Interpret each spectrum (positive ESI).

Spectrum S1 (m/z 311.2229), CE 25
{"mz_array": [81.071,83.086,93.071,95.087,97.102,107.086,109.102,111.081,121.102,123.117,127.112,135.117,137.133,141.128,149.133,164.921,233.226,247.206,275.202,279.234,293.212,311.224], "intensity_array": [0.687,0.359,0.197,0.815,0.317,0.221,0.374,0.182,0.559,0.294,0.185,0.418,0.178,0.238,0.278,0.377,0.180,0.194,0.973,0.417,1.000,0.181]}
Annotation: The ion is C18H31O4+. Estimated probability 1.00. The spectrum may be mixed. Elutes at 6.2 min.
Fragment ions: 81.071: C6H9+; 83.086: C6H11+; 93.071: C7H9+; 95.087: C7H11+; 97.102: C7H13+; 107.086: C8H11+; 109.102: C8H13+; 111.081: C7H11O+; 121.102: C9H13+; 123.117: C9H15+; 127.112: C8H15O+; 135.117: C10H15+; 137.133: C10H17+; 141.128: C9H17O+; 149.133: C11H17+; 275.202: C18H27O2+ (loss of 2 H2O); 311.224: C18H31O4+ (precursor)

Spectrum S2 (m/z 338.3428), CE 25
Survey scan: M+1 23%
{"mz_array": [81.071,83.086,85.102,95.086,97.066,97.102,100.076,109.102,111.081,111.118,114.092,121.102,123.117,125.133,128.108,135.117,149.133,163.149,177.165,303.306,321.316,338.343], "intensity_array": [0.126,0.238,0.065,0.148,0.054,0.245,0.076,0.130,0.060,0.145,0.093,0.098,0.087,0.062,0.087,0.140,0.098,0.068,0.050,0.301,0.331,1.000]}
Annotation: The ion is C22H44NO+. Class: Fatty Acyls. Estimated probability 1.00. Elutes at 6.2 min.
Fragment ions: 81.071: C6H9+; 83.086: C6H11+; 85.102: C6H13+; 95.086: C7H11+; 97.066: C6H9O+; 97.102: C7H13+; 100.076: C5H10NO+; 109.102: C8H13+; 111.081: C7H11O+; 111.118: C8H15+; 114.092: C6H12NO+; 121.102: C9H13+; 123.117: C9H15+; 125.133: C9H17+; 128.108: C7H14NO+; 135.117: C10H15+; 149.133: C11H17+; 163.149: C12H19+; 177.165: C13H21+; 303.306: C22H39+ (loss of H2O + NH3); 338.343: C22H44NO+ (precursor)

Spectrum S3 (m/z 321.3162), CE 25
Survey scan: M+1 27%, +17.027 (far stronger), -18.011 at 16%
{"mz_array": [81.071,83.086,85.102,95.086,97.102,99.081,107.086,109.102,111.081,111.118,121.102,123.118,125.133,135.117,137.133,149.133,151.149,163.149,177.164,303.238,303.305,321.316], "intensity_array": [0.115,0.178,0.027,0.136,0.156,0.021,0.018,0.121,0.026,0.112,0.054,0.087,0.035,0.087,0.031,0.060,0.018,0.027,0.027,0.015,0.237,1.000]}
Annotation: The ion is C22H41O+. Estimated probability 1.00. Elutes at 6.1 min.
Fragment ions: 81.071: C6H9+; 83.086: C6H11+; 85.102: C6H13+; 95.086: C7H11+; 97.102: C7H13+; 99.081: C6H11O+; 107.086: C8H11+; 109.102: C8H13+; 111.081: C7H11O+; 111.118: C8H15+; 121.102: C9H13+; 123.118: C9H15+; 125.133: C9H17+; 135.117: C10H15+; 137.133: C10H17+; 149.133: C11H17+; 151.149: C11H19+; 163.149: C12H19+; 321.316: C22H41O+ (precursor)

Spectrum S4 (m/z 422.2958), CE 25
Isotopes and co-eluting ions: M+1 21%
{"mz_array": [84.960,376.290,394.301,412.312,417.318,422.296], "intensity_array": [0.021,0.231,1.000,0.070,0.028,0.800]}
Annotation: Tentative formulas, best first: C21H44NO5S+ (score 0.36, explains 64%). Elutes at 6.1 min.

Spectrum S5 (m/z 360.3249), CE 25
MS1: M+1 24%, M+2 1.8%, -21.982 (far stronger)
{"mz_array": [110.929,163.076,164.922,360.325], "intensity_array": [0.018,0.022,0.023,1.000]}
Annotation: The ion is C22H43NNaO+. Another ion of the same compound would help confirm this. Elutes at 6.1 min.

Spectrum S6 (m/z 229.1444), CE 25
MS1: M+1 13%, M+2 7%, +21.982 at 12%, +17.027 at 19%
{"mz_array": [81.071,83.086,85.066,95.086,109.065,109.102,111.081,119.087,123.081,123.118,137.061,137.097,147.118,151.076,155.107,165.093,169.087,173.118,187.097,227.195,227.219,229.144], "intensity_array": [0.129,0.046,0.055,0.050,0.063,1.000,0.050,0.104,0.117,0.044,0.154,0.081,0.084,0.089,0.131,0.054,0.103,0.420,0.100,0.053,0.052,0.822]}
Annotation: Ion C12H21O4+, likely [M+H]+ of C12H20O4; structure open. Estimated probability 0.76. Elutes at 6.2 min.
Fragment ions: 81.071: C6H9+; 83.086: C6H11+; 85.066: C5H9O+; 95.086: C7H11+; 109.065: C7H9O+; 109.102: C8H13+; 111.081: C7H11O+; 119.087: C9H11+; 123.081: C8H11O+; 123.118: C9H15+; 137.097: C9H13O+ (loss of C3H8O3); 147.118: C11H15+ (loss of CH6O4); 151.076: C9H11O2+ (loss of C3H10O2); 165.093: C10H13O2+ (loss of C2H8O2); 169.087: C9H13O3+ (loss of C3H8O); 173.118: C9H17O3+ (loss of C3H4O); 187.097: C9H15O4+ (loss of C3H6); 229.144: C12H21O4+ (precursor)

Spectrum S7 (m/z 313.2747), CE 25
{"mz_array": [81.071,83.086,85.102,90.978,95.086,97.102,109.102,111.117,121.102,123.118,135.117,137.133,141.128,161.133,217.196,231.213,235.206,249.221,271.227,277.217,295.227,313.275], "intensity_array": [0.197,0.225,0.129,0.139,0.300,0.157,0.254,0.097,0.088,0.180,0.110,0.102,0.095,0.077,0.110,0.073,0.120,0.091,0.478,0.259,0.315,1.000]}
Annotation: The ion is C19H37O3+. Estimated probability 0.99. The spectrum may be mixed. Elutes at 6.1 min.
Fragment ions: 81.071: C6H9+; 83.086: C6H11+; 85.102: C6H13+; 95.086: C7H11+; 97.102: C7H13+; 109.102: C8H13+; 111.117: C8H15+; 121.102: C9H13+; 123.118: C9H15+; 135.117: C10H15+; 137.133: C10H17+; 141.128: C9H17O+; 231.213: C17H27+ (loss of C2H10O3); 313.275: C19H37O3+ (precursor)

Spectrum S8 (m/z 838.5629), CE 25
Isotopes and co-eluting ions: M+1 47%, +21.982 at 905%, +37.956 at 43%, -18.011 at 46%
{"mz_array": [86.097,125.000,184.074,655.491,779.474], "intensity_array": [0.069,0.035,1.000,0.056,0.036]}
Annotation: Ion C46H81NO10P+, likely [M+H]+ of C46H80NO10P; structure open. Class: Glycerophospholipids. This scan alone may not settle the call. Estimated probability 0.86. Elutes at 6.2 min.
Fragment ions: 86.097: C5H12N+; 184.074: C5H15NO4P+; 655.491: C41H68O4P+

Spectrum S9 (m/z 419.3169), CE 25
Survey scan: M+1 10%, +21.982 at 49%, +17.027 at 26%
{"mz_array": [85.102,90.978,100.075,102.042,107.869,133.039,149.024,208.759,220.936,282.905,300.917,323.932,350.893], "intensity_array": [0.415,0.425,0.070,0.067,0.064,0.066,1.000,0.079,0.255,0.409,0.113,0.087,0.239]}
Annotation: Tentative composition C26H43O4+. Another ion of the same compound would help confirm this. Elutes at 6.2 min.

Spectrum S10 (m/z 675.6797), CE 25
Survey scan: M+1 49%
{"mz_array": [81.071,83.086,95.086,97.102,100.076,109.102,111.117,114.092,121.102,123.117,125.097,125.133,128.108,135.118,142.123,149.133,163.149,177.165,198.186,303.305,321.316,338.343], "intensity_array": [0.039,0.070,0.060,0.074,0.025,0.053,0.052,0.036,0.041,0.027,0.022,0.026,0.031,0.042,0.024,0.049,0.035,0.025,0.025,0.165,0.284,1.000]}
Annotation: The ion is C44H87N2O2+. Elutes at 6.1 min.

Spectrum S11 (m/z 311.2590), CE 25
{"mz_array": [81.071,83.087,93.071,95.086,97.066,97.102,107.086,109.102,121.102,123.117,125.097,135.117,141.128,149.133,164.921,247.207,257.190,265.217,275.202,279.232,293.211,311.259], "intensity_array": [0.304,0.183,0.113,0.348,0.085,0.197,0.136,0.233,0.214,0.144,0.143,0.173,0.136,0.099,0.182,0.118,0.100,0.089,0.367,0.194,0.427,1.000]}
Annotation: The ion is C19H35O3+. Class: Glycerolipids. Estimated probability 1.00. The spectrum may be mixed. Elutes at 6.2 min.
Fragment ions: 81.071: C6H9+; 83.087: C6H11+; 93.071: C7H9+; 95.086: C7H11+; 97.066: C6H9O+; 97.102: C7H13+; 107.086: C8H11+; 109.102: C8H13+; 121.102: C9H13+; 123.117: C9H15+; 125.097: C8H13O+; 135.117: C10H15+; 141.128: C9H17O+; 149.133: C11H17+; 247.207: C17H27O+ (loss of C2H8O2); 265.217: C17H29O2+ (loss of C2H6O); 311.259: C19H35O3+ (precursor)

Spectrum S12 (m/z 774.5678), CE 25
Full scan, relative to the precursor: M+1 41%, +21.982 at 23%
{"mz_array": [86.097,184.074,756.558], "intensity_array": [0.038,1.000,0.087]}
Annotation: Probably PC 34:2;O, C42H80NO9P, as [M+H]+. Estimated probability 0.87. Elutes at 6.1 min.
Fragment ions: 184.074: C5H15NO4P+; 756.558: C42H79NO8P+ (loss of H2O)

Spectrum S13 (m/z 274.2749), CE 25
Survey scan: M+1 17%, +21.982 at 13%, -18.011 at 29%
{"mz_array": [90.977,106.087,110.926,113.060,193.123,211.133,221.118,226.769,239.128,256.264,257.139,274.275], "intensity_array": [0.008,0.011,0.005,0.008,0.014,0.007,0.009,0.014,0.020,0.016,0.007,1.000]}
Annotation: Tentative composition C16H36NO2+. Elutes at 6.3 min.

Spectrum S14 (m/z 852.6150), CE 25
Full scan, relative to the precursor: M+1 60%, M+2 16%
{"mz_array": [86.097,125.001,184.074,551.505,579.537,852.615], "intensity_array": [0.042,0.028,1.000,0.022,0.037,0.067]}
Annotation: Probably PC 40:5;O, C48H86NO9P, as [M+H]+. Estimated probability 0.74. Elutes at 6.1 min.
Fragment ions: 86.097: C5H12N+; 184.074: C5H15NO4P+; 852.615: C48H87NO9P+ (precursor)

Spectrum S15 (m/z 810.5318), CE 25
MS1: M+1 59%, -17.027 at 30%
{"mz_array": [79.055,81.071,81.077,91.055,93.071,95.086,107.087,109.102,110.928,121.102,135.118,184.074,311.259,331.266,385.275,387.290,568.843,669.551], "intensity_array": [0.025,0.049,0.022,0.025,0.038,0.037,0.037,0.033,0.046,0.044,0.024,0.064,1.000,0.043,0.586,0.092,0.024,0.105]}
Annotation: The ion is C44H77NO10P+. Elutes at 6.1 min.

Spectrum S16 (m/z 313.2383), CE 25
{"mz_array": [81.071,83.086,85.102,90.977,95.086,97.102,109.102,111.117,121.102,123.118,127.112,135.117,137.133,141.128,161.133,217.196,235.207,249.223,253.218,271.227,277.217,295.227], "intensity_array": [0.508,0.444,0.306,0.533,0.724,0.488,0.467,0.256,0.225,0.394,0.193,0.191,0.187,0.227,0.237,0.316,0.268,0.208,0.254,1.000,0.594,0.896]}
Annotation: Tentative composition C18H33O4+. Estimated probability 0.84. The spectrum may be mixed. Elutes at 6.2 min.
Fragment ions: 81.071: C6H9+; 83.086: C6H11+; 85.102: C6H13+; 95.086: C7H11+; 97.102: C7H13+; 109.102: C8H13+; 111.117: C8H15+; 121.102: C9H13+; 123.118: C9H15+; 127.112: C8H15O+; 135.117: C10H15+; 137.133: C10H17+; 141.128: C9H17O+; 161.133: C12H17+; 217.196: C16H25+ (loss of C2H8O4); 235.207: C16H27O+ (loss of C2H6O3); 249.223: C17H29O+ (loss of CH2O2 + H2O); 253.218: C16H29O2+ (loss of C2H4O2); 277.217: C18H29O2+ (loss of 2 H2O)

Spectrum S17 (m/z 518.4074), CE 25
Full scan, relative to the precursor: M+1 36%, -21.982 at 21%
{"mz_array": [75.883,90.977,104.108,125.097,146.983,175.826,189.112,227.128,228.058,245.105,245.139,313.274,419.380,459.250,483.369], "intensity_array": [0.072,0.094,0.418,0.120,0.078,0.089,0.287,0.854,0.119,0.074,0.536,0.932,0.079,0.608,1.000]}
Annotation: Tentative composition C28H56NO7+. The call may need more than this one scan. Elutes at 6.2 min.

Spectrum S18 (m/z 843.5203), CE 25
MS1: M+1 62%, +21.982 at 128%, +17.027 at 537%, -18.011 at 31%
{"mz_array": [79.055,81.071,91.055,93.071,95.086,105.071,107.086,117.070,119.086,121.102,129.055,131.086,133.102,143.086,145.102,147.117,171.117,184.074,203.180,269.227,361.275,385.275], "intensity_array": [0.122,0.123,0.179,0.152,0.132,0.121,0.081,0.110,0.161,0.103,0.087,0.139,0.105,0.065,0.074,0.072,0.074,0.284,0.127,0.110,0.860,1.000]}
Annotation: Tentative composition C48H76O10P+. Elutes at 6.2 min.
Fragment ions: 79.055: C6H7+; 81.071: C6H9+; 91.055: C7H7+; 93.071: C7H9+; 95.086: C7H11+; 105.071: C8H9+; 107.086: C8H11+; 117.070: C9H9+; 119.086: C9H11+; 121.102: C9H13+; 129.055: C6H9O3+; 131.086: C10H11+; 133.102: C10H13+; 143.086: C11H11+; 145.102: C11H13+; 147.117: C11H15+; 171.117: C13H15+; 184.074: C9H12O4+•; 385.275: C18H42O6P+

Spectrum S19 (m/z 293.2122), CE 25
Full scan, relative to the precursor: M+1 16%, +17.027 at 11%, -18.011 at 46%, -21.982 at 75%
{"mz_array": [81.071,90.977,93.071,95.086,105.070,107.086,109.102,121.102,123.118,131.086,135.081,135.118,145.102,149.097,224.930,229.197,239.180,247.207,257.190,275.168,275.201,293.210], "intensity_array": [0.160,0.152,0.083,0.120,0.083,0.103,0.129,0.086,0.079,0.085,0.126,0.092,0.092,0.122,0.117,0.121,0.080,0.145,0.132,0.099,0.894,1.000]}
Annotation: Neutral losses: CH2O2 to 247.207, CH2O2 + H2O to 229.197. Small ions: 145.102 C11H13+, 135.118 C10H15+, 131.086 C10H11+, 123.118 C9H15+, 121.102 C9H13+, 109.102 C8H13+, 107.086 C8H11+, 105.070 C8H9+, 95.086 C7H11+, 93.071 C7H9+, 81.071 C6H9+. Elutes at 6.1 min.

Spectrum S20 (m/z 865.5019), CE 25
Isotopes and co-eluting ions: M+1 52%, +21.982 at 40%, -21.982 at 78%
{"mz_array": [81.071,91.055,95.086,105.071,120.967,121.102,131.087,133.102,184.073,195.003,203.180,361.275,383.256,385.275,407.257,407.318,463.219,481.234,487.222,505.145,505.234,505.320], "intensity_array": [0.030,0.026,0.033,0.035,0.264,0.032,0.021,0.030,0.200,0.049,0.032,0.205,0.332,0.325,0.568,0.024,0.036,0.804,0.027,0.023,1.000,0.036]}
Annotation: Tentative composition C48H75NaO10P+. Another ion of the same compound would help confirm this. Elutes at 6.2 min.

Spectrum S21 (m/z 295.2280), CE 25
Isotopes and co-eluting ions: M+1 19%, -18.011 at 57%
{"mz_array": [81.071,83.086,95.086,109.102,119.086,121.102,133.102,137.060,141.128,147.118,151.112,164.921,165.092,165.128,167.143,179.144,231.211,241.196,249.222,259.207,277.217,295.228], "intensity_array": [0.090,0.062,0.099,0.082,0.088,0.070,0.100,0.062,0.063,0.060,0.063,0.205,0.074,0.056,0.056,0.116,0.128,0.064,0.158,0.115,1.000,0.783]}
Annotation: Ion C18H31O3+, likely [M+H]+ of C18H30O3; structure open. Elutes at 6.1 min.

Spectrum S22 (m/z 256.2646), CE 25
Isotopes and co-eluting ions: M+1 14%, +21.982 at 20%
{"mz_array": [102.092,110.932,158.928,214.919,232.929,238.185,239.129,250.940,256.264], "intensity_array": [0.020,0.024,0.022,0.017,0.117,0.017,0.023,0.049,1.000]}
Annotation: The ion is C16H34NO+. This scan alone may not settle the call. Elutes at 6.1 min.

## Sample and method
Instrument: Thermo Q Exactive Plus Orbitrap
Study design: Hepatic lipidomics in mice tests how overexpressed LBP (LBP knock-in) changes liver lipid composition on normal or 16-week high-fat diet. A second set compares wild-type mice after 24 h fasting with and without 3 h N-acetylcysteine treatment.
Run type: pooled QC
Method: positive mode, reversed phase C18
Sample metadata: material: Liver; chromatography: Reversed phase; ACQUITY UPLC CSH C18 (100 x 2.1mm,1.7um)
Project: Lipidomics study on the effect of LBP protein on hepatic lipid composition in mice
